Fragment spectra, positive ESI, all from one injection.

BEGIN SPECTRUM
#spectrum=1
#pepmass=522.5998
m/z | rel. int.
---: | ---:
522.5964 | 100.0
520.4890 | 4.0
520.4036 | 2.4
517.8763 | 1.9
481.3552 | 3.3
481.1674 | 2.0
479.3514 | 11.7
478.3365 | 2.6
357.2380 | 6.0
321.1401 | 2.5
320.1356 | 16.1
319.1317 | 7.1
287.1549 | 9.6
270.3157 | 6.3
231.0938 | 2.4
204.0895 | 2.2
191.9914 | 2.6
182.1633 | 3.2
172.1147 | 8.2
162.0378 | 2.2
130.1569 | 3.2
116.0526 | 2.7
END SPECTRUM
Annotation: Tentative composition C36H76N+. A better scan would help confirm this. Retention time: 13.3 min.

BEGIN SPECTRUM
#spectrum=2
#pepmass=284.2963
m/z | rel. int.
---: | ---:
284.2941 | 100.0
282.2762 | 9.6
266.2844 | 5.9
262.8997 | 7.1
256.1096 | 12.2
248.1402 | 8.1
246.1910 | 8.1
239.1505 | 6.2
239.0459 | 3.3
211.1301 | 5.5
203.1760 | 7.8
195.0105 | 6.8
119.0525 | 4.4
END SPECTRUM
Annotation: Tentative composition C18H38NO+. Retention time: 13.4 min.

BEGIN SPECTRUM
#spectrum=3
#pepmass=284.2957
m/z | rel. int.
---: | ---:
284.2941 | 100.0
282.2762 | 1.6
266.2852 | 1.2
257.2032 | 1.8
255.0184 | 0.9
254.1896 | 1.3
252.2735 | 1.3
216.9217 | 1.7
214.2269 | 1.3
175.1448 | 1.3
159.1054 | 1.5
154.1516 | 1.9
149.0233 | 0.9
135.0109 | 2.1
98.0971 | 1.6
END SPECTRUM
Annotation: Tentative composition C18H38NO+. Retention time: 13.4 min.

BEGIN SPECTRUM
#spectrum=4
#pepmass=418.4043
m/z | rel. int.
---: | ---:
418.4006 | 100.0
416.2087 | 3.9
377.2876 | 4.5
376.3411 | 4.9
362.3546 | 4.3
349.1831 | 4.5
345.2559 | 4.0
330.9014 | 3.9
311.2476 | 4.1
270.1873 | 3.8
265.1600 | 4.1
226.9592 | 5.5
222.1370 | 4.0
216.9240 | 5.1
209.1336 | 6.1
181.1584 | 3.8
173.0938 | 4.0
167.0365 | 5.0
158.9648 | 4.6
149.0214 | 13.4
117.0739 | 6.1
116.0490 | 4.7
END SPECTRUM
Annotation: Tentative composition C26H53NNaO+. Another ion of the same compound would help confirm this. Retention time: 13.5 min.

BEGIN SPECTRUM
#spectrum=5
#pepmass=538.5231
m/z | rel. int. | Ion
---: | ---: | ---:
538.5298 | 9.6 | 
536.5746 | 17.8 | 
536.5150 | 14.4 | 
536.3956 | 4.7 | 
536.3340 | 2.5 | 
536.0319 | 3.3 | 
535.3562 | 3.0 | 
496.3466 | 3.2 | 
473.1047 | 7.0 | 
404.9177 | 3.3 | 
334.2768 | 2.5 | 
310.3117 | 3.5 | 
301.2941 | 5.4 | 
300.2891 | 47.8 | C18H38NO2+
283.2829 | 21.8 | 
282.8921 | 2.8 | 
282.3308 | 2.9 | 
282.2781 | 100.0 | C18H36NO+
272.2637 | 3.5 | 
265.9654 | 2.9 | 
254.2489 | 5.5 | C16H32NO+
95.0850 | 3.7 | 
END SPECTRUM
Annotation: Composition C34H68NO3+; not identified further. A better scan would help confirm this. (p = 0.97). Retention time: 13.5 min.

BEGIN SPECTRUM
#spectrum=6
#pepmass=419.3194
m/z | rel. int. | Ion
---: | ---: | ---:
417.3706 | 4.1 | 
417.3161 | 9.0 | 
404.3482 | 3.5 | 
350.2044 | 3.9 | 
322.2773 | 4.0 | 
294.1994 | 3.9 | 
293.1771 | 6.2 | C17H25O4+
277.1903 | 4.1 | 
275.1605 | 4.2 | C17H23O3+
231.2035 | 3.8 | 
198.1020 | 3.6 | 
185.0959 | 3.8 | 
179.1892 | 4.5 | 
177.1655 | 3.9 | 
167.0649 | 3.5 | 
167.0323 | 16.6 | C8H7O4+
155.0870 | 4.9 | C12H11+
150.0285 | 3.9 | 
149.0229 | 100.0 | C8H5O3+
127.1474 | 7.3 | C9H19+
125.1324 | 3.5 | 
121.0248 | 3.8 | 
END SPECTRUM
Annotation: Ion C26H43O4+, likely [M+H]+ of C26H42O4; structure open. (p = 0.81). Retention time: 13.6 min.

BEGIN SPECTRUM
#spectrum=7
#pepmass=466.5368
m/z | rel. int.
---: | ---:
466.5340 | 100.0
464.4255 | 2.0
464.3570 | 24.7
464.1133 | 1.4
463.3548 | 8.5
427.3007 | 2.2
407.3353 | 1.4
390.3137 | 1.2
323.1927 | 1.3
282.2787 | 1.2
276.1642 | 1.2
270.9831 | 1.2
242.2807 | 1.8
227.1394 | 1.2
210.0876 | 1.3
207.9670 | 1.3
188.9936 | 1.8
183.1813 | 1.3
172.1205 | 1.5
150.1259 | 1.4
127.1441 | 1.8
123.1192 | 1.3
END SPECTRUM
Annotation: Tentative composition C32H68N+. A better scan would help confirm this. Retention time: 13.7 min.

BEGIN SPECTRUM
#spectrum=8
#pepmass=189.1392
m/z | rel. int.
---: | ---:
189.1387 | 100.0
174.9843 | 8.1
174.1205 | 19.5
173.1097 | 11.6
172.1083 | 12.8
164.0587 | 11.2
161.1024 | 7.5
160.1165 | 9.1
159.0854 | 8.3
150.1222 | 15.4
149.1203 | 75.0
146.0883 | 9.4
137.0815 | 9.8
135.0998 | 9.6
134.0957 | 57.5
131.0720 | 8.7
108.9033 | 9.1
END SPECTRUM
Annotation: Composition C12H17N2+; not identified further. A better scan would help confirm this. Retention time: 13.8 min.

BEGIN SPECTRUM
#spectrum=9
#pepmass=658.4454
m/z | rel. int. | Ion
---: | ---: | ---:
656.6125 | 87.1 | 
656.4836 | 40.0 | 
655.4297 | 62.9 | 
643.4438 | 39.1 | 
614.4653 | 53.8 | 
589.5261 | 40.0 | 
588.5253 | 48.6 | 
587.4748 | 40.0 | 
496.4374 | 43.8 | 
464.0983 | 44.7 | 
419.2094 | 58.1 | 
373.1919 | 44.3 | 
357.2018 | 60.5 | 
343.2263 | 46.2 | 
323.1927 | 41.4 | 
231.1340 | 53.3 | 
217.1032 | 61.4 | 
164.0073 | 77.1 | C2H8NNaO4P+
158.9625 | 61.4 | 
150.1265 | 100.0 | 
136.1120 | 46.2 | C9H14N+
120.9690 | 39.5 | C2H2O4P+
END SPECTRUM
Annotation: Tentatively the lipid PE 28:0 (C33H66NO8P, [M+Na]+). Another ion of the same compound would help confirm this. (p = 0.69). Retention time: 13.8 min.

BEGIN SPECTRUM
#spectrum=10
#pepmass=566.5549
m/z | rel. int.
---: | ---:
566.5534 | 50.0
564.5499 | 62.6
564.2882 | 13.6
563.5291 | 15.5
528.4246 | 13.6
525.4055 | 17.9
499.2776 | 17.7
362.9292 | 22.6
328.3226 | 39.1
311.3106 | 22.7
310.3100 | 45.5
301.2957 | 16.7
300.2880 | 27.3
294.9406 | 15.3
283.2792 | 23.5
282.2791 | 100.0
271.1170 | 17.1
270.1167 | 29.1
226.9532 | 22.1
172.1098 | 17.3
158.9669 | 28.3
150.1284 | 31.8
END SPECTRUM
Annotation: Composition C36H72NO3+; not identified further. A better scan would help confirm this. Retention time: 13.9 min.

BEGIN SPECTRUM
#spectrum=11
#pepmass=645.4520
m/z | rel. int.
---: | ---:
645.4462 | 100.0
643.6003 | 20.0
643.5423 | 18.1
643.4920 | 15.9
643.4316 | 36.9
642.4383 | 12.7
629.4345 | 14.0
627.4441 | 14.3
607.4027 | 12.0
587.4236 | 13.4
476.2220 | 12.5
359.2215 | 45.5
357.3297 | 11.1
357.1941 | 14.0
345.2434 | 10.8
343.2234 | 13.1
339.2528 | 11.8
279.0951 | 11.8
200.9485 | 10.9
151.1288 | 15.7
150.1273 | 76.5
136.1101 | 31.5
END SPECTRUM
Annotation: Candidate ion formulas, none certain: C37H61N2O7+, score 0.46. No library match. Retention time: 13.9 min.

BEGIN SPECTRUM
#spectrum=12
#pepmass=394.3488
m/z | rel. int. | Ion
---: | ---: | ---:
394.3457 | 100.0 | C28H44N+ precursor
392.3347 | 3.6 | 
367.1972 | 1.5 | 
329.2455 | 1.8 | 
325.1919 | 1.4 | 
324.2577 | 1.3 | 
323.2612 | 7.8 | 
323.1781 | 1.6 | 
322.3058 | 1.8 | 
322.2519 | 8.1 | C23H32N+
300.2516 | 1.6 | 
287.1622 | 1.7 | 
268.1499 | 2.0 | 
210.1235 | 1.4 | 
184.1710 | 1.5 | 
173.9458 | 1.2 | 
150.1258 | 2.0 | C10H16N+
137.1327 | 1.3 | C10H17+
135.0987 | 1.9 | 
134.0960 | 15.3 | C9H12N+
133.0846 | 1.6 | 
117.0675 | 1.5 | 
END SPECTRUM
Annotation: [M+H]+ of C28H43N; a weak lead is DODPA, CC(C)(C)CC(C)(C)c1ccc(Nc2ccc(C(C)(C)CC(C)(C)C)cc2)cc1 or something close to it. (p = 0.57). Retention time: 13.9 min.
Structure candidates for C28H43N [M+H]+, most likely first: DODPA, CC(C)(C)CC(C)(C)c1ccc(Nc2ccc(C(C)(C)CC(C)(C)C)cc2)cc1 (43%) | CCC(C)CC(C)(C)c1ccc(Nc2ccc(C(C)(C)CC(C)(C)C)cc2)cc1 (3%) | something else (54%)

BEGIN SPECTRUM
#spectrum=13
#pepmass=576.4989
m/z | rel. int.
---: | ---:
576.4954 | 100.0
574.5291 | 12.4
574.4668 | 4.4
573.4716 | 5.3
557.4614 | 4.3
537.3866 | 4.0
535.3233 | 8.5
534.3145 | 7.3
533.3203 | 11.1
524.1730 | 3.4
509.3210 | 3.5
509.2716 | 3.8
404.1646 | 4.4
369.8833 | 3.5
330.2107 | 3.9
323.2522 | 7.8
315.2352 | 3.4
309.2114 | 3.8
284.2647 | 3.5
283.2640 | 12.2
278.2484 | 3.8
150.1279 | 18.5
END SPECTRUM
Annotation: Tentative composition C34H67NNaO4+. Another ion of the same compound would help confirm this. Retention time: 14.0 min.

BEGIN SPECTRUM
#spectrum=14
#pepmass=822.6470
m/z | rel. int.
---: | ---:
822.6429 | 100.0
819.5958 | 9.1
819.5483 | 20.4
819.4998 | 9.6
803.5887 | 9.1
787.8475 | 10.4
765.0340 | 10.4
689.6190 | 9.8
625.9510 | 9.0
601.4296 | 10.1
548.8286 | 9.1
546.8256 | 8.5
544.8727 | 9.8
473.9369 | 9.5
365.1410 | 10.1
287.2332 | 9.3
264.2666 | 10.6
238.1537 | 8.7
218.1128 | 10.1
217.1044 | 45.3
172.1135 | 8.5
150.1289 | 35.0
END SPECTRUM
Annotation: Tentative composition C46H89NNaO9+. Another ion of the same compound would help confirm this. Retention time: 14.0 min.

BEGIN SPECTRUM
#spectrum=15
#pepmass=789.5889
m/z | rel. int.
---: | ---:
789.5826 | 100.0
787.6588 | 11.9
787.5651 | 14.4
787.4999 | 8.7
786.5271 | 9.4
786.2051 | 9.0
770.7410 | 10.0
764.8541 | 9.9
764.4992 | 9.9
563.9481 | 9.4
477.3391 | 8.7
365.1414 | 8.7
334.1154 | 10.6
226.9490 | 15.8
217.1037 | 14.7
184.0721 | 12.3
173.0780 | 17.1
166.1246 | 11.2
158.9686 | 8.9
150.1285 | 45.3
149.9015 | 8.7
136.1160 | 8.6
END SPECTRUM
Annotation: By mass alone: 150.1285 C10H16N+. No confident formula. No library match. Retention time: 14.1 min.

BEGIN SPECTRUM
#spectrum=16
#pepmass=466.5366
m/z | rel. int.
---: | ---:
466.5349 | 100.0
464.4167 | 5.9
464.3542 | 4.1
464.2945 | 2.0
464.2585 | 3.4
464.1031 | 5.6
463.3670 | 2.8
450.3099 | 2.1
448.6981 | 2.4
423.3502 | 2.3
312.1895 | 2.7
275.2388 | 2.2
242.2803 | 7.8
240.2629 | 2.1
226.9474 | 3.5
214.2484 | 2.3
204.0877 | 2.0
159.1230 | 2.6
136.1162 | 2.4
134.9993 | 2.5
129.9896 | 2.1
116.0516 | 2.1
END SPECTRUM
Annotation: Tentative composition C32H68N+. A better scan would help confirm this. Retention time: 14.2 min.

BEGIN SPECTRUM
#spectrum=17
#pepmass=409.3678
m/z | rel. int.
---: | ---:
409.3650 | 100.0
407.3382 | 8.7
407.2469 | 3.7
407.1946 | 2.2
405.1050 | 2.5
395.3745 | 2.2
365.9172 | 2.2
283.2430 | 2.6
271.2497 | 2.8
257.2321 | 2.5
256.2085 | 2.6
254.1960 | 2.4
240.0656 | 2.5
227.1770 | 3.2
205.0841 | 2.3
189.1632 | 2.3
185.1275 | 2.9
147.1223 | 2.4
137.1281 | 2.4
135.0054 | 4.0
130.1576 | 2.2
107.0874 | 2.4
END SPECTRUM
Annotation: By mass alone: 130.1576 C8H20N+. No confident formula. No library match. Retention time: 14.2 min.

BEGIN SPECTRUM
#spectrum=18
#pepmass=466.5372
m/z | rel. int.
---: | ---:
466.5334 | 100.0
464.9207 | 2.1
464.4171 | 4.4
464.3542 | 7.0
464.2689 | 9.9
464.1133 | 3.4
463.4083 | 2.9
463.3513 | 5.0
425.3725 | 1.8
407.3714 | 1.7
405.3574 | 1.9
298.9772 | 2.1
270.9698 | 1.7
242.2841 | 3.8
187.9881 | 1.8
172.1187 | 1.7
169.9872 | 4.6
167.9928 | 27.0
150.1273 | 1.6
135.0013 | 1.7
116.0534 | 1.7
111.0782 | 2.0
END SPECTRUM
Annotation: Tentative composition C32H68N+. A better scan would help confirm this. Retention time: 14.2 min.

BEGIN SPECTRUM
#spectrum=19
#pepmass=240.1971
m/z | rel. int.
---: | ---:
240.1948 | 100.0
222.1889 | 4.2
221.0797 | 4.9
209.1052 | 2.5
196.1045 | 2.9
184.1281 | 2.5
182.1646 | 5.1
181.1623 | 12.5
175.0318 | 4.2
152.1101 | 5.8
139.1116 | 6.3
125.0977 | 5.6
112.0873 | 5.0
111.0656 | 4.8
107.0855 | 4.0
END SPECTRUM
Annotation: Tentative composition C14H26NO2+. A better scan would help confirm this. Retention time: 14.3 min.

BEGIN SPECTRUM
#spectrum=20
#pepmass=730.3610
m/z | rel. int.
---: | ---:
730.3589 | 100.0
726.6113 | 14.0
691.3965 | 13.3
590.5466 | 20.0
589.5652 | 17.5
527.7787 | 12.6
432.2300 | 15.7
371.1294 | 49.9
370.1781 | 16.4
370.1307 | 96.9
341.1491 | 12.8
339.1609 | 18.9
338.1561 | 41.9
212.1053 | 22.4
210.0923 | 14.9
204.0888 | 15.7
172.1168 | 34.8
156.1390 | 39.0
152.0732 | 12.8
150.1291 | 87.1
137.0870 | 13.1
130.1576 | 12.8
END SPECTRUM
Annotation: By mass alone: 150.1291 C10H16N+, 130.1576 C8H20N+. Candidate ion formulas, none certain: C43H56NO5S2+, score 0.36. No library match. Retention time: 14.3 min.

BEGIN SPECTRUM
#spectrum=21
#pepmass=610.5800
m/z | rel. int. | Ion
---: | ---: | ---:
610.5775 | 10.4 | C38H76NO4+ precursor
608.6161 | 13.4 | 
608.5137 | 4.7 | 
607.6008 | 5.3 | 
607.4084 | 4.8 | 
594.5723 | 3.7 | 
593.5674 | 19.6 | 
592.5646 | 40.3 | C38H74NO3+
571.4792 | 4.2 | 
569.4731 | 3.9 | 
406.9494 | 4.4 | 
329.3221 | 13.7 | 
328.3206 | 34.0 | C20H42NO2+
312.3175 | 10.5 | 
311.3098 | 31.5 | 
310.3098 | 100.0 | C20H40NO+
308.2929 | 4.0 | 
282.2791 | 4.3 | C18H36NO+
188.0343 | 3.7 | 
151.1306 | 7.8 | 
150.1269 | 37.1 | C10H16N+
135.1034 | 5.6 | 
END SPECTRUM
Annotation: Ion C38H76NO4+, likely [M+H]+ of C38H75NO4; structure open. (p = 0.95). Retention time: 14.3 min.

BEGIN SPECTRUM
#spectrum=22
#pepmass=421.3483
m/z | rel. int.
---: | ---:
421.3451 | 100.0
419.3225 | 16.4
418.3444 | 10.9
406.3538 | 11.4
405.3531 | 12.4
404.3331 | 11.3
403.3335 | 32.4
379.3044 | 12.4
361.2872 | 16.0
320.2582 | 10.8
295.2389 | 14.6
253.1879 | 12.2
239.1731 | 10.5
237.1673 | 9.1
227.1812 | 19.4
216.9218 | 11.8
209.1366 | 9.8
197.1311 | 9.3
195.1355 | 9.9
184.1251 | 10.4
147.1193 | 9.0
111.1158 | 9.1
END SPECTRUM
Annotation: Tentative composition C30H45O+. A better scan would help confirm this. Retention time: 14.3 min.

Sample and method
Sample origin: Veillonella sp. 6127
Acquired on: maXis
Material: biofilm extract
Study: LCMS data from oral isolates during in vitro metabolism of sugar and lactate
